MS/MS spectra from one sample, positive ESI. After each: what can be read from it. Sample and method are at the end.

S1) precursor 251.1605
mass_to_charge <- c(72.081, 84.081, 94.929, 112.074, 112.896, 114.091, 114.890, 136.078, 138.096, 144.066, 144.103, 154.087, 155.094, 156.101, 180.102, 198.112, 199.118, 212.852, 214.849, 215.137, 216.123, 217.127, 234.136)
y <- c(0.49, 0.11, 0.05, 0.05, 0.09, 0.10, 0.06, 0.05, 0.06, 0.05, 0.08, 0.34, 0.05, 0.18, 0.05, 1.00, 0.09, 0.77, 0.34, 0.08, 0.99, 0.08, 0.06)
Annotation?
C10H23N2O5+; most likely C10H22N2O5 as [M+H]+. No structure assigned. A better scan would help confirm this. Estimated probability 0.90. Eluted at 0.2 min.
Ranked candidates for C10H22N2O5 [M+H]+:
NCCCCNCC(=O)C(O)C(O)C(O)CO (in silico) 0.08
NCCCCNCC1(O)OCC(O)C(O)C1O (in silico) 0.05
NCCCCNC(C=O)C(O)C(O)C(O)CO (in silico) 0.03
other 0.84

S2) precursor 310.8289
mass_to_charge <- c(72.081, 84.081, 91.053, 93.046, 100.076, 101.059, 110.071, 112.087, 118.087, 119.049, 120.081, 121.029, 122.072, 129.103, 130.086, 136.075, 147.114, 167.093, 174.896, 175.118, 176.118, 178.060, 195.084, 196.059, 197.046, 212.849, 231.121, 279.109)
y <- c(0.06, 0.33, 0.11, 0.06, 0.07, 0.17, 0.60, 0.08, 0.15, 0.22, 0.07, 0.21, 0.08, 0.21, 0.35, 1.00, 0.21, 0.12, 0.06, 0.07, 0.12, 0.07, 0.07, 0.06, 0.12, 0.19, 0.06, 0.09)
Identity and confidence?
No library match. No formula scored well. By mass alone: 100.076 C5H10NO+, 84.081 C5H10N+, 72.081 C4H10N+. Eluted at 0.3 min.

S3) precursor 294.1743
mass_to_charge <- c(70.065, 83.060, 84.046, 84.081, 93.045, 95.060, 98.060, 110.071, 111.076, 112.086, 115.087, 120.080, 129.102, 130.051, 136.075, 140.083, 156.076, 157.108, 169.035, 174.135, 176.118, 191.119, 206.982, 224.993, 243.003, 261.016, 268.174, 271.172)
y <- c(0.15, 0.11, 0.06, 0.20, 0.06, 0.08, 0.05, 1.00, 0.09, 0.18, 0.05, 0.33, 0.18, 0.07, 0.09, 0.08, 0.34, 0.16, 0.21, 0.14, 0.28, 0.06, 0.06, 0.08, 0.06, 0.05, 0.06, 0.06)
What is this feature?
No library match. No formula scored well. By mass alone: 120.080 C8H10N+, 95.060 C5H7N2+, 84.081 C5H10N+, 83.060 C4H7N2+, 70.065 C4H8N+. Eluted at 0.4 min.

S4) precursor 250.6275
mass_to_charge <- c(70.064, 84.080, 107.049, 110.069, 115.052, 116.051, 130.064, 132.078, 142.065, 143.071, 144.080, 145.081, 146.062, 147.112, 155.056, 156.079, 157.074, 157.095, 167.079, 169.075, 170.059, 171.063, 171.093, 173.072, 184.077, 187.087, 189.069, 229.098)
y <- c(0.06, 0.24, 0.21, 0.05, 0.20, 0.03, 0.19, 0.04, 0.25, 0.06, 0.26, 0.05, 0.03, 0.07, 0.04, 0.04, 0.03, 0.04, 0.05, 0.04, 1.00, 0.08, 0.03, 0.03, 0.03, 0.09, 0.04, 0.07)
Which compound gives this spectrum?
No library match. No formula scored well. Eluted at 2.2 min.

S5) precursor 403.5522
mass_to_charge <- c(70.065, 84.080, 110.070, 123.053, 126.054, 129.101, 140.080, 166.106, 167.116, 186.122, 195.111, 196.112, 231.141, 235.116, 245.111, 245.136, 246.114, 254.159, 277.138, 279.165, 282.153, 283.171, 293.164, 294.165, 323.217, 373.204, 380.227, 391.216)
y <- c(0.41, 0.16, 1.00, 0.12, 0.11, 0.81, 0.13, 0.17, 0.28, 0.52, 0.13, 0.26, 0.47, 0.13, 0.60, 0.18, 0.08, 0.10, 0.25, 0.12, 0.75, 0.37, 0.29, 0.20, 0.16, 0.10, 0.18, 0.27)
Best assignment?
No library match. No formula scored well. By mass alone: 84.080 C5H10N+, 70.065 C4H8N+. Eluted at 2.4 min.

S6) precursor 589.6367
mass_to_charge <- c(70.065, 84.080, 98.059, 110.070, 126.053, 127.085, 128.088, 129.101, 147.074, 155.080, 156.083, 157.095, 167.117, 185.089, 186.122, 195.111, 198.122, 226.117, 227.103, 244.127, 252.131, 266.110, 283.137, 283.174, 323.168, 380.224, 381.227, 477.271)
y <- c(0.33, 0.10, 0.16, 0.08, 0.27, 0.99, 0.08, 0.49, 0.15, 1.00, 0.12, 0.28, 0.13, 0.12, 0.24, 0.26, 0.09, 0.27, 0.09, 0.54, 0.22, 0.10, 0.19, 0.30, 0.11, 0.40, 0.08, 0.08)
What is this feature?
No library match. No formula scored well. By mass alone: 84.080 C5H10N+, 70.065 C4H8N+. Eluted at 2.6 min.

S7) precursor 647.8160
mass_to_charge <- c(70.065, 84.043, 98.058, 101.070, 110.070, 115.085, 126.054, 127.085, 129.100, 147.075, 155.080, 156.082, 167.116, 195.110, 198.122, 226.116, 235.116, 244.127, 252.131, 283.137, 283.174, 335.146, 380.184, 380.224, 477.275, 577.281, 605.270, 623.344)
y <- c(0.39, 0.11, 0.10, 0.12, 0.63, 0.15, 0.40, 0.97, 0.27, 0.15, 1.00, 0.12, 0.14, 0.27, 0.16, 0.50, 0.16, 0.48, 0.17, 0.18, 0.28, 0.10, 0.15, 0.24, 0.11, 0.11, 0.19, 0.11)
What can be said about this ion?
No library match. No formula scored well. By mass alone: 147.075 C5H11N2O3+, 115.085 C5H11N2O+, 101.070 C4H9N2O+, 70.065 C4H8N+. Eluted at 2.7 min.

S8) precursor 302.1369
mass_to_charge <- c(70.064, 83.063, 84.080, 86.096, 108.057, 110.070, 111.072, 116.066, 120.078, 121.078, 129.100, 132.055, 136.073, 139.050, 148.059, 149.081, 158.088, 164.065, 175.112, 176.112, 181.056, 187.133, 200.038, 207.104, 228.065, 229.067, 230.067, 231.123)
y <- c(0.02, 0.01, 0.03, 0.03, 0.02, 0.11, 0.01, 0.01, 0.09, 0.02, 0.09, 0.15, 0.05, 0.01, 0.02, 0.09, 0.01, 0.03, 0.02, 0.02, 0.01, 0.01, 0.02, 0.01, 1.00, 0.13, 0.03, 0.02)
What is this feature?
Fragment formulas: 228.065 C13H10NO3+, 149.081 C6H13O4+. Tentative composition C17H20NO4+. Estimated probability 0.52. Eluted at 2.7 min.

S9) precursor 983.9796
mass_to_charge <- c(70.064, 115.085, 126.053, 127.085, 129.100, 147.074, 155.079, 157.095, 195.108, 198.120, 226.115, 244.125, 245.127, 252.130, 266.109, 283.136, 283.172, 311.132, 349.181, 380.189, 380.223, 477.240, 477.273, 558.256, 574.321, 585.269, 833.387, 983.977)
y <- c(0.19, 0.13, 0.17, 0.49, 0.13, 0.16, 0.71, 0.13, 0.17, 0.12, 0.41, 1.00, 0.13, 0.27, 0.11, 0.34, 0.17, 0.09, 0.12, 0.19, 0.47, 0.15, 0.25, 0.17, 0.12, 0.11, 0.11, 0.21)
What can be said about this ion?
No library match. No formula scored well. By mass alone: 115.085 C5H11N2O+, 70.064 C4H8N+. Eluted at 2.9 min.

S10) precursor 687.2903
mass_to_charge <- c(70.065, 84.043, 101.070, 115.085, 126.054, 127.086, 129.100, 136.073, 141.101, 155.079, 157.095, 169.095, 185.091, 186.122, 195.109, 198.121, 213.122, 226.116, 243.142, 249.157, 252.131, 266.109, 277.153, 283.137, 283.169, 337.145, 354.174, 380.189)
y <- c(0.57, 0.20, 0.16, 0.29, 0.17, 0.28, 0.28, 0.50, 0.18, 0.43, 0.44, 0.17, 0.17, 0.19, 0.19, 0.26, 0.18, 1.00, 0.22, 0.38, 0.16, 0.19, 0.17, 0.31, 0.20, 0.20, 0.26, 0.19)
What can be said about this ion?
Tentative composition C32H43N6O11+. A better scan would help confirm this. Estimated probability 0.54. Eluted at 3.0 min.
Ranked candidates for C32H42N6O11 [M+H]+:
CC(C)CC(NC(=O)C(N)Cc1ccc(O)cc1)C(=O)NC(Cc1ccc(O)cc1)C(=O)NC(CC(=O)O)C(=O)NC(CC(N)=O)C(=O)O 0.19
other 0.81

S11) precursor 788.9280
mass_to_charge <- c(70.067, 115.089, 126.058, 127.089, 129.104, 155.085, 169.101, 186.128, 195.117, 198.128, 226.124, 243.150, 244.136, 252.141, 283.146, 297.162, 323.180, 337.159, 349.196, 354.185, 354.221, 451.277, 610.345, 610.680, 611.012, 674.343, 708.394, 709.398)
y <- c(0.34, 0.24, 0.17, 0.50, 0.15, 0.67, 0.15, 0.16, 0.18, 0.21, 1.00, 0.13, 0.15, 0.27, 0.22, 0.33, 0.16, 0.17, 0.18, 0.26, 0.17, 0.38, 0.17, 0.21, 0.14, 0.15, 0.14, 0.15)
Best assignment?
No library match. No formula scored well. By mass alone: 169.101 C13H13+, 155.085 C12H11+. Eluted at 3.0 min.

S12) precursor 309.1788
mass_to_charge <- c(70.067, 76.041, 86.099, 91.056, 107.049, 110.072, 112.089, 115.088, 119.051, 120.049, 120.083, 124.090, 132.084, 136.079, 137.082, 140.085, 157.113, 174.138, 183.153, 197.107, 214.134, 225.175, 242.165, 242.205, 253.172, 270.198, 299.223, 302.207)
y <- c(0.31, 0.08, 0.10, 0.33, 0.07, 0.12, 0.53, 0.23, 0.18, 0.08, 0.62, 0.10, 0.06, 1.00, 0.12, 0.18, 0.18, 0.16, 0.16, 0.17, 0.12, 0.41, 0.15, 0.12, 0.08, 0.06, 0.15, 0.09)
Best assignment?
Tentative composition C16H25N2O4+. This spectrum alone may not be enough to confirm it. Much of the strong signal is not assigned to this ion. Eluted at 3.0 min.

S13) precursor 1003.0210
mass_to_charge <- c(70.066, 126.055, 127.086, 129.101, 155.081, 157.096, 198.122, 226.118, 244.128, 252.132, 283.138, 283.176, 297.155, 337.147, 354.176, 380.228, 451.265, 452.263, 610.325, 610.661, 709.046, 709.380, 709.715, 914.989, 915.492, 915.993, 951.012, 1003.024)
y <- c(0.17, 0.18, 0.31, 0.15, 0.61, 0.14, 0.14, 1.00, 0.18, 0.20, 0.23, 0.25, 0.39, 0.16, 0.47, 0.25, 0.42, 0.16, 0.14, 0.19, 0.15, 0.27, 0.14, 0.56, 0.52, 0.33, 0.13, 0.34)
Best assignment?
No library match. No formula scored well. By mass alone: 70.066 C4H8N+. Eluted at 3.0 min.

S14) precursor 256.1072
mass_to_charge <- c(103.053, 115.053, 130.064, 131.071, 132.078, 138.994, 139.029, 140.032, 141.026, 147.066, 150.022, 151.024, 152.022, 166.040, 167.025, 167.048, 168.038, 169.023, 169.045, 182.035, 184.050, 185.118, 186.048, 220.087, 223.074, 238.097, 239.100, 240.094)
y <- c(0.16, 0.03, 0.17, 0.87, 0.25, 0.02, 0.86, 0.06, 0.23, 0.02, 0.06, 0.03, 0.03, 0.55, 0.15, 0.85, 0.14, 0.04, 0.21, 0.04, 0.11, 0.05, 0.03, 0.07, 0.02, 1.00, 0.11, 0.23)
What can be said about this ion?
Main product ions: 238.097 C13H17ClNO+, 166.040 C9H9ClN+, 139.029 C8H8Cl+. Likely Radafaxine, CC1NC(C)(C)COC1(O)c1cccc(Cl)c1 (C13H18ClNO2, [M+H]+). Class: Oxazinanes. Estimated probability 0.77. Eluted at 3.3 min.
Ranked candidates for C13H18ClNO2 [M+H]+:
Radafaxine, CC1NC(C)(C)COC1(O)c1cccc(Cl)c1 0.77
hydroxybupropion, CC(NC(C)(C)CO)C(=O)c1cccc(Cl)c1 0.12
2-(4-chlorophenyl)-3,5,5-trimethylmorpholin-2-ol, CC1NC(C)(C)COC1(O)c1ccc(Cl)cc1 0.04
other 0.07

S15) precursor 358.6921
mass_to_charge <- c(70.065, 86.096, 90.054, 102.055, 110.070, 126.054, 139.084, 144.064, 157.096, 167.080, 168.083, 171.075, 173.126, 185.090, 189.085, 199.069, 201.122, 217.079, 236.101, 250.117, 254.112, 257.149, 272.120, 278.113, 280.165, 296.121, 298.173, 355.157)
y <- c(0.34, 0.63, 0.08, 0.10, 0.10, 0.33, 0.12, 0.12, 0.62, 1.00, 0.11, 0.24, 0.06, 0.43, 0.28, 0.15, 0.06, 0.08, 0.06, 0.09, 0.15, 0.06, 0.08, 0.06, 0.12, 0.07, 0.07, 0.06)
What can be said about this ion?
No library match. No formula scored well. By mass alone: 102.055 C4H8NO2+, 90.054 C3H8NO2+, 86.096 C5H12N+, 70.065 C4H8N+. Eluted at 3.3 min.

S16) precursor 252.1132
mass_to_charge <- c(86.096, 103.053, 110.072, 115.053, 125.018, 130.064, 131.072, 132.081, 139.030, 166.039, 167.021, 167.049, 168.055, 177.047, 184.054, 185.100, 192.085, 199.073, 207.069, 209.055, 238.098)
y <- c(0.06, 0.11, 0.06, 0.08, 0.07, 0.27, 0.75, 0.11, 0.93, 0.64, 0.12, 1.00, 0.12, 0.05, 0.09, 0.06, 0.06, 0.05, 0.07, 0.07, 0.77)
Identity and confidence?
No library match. No formula scored well. By mass alone: 132.081 C9H10N+, 130.064 C9H8N+, 86.096 C5H12N+. Eluted at 3.4 min.

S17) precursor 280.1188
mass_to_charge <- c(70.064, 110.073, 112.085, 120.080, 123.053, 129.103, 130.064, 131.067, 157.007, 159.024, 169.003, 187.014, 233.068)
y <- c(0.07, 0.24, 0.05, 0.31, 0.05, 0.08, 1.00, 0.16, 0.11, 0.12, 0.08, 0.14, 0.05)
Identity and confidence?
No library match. No formula scored well. By mass alone: 129.103 C6H13N2O+, 70.064 C4H8N+. Eluted at 3.4 min.

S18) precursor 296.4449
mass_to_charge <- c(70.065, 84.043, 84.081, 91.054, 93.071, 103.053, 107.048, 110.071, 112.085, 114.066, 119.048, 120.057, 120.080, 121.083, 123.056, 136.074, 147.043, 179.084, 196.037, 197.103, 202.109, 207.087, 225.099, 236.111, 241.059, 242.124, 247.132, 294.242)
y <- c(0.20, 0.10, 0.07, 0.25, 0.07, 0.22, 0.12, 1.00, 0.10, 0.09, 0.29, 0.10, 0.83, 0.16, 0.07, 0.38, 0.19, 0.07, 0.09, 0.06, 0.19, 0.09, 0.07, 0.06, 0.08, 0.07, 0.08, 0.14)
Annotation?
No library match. No formula scored well. By mass alone: 91.054 C7H7+, 84.081 C5H10N+, 70.065 C4H8N+. Eluted at 3.4 min.

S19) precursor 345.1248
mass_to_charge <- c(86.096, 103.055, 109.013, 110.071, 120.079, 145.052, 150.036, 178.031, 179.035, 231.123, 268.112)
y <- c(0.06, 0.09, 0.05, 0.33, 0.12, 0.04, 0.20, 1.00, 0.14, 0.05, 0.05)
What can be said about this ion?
Main product ions: 178.031 C9H8NOS+, 150.036 C8H8NS+, 103.055 C8H7+. Likely CNCCN1C(=O)C(O)C(c2ccc(O)cc2)Sc2ccccc21 (C18H20N2O3S, [M+H]+). Estimated probability 0.73. Eluted at 3.5 min.
Ranked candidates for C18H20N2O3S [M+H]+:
CNCCN1C(=O)C(O)C(c2ccc(O)cc2)Sc2ccccc21 0.73
other 0.27

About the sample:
Source: Homo sapiens
Mass spectrometer: maXis
Preparation in this study: Saliva extracted with standard methanol extraction; C18 reversed-phase UHPLC, Bruker maXis Impact, positive mode LC-MS/MS, 12 min gradient.
Study design: Saliva from ten healthy volunteers was collected at nine time points over a day, with some time points taken before and after tooth brushing. The study profiles saliva metabolite variation over time and with brushing.
Time: time point 4
Extract: methanol
Material: saliva
Dataset: SEED - Saliva Metabolomics
